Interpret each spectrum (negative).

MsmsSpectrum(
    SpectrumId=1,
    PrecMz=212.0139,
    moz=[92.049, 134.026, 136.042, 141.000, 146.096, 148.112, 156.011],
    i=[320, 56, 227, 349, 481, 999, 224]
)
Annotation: Formula: undetermined. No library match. The spectrum may be mixed. Observed at 5.5 min. CE 30.

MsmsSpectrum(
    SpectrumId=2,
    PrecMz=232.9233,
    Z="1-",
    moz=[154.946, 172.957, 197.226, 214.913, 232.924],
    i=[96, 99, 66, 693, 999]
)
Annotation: Reads as inorganic or metal-containing ion. Estimated probability 0.80. Observed at 5.5 min. CE 30.

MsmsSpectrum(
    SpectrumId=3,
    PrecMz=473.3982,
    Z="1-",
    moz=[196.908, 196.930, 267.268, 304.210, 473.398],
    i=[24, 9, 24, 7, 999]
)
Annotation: Ion C31H53O3-, likely [M-H]- of C31H54O3; structure open. Observed at 5.6 min. CE 30.

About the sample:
Source: Homo sapiens
Instrument: Thermo Q Exactive Plus Orbitrap
Study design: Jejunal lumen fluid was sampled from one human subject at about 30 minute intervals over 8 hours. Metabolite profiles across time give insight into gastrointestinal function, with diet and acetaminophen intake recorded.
Sample: method: CSH, negative mode; time: time point 5; material: jejunum lumen supernatant; factor: Time point 5
Dataset: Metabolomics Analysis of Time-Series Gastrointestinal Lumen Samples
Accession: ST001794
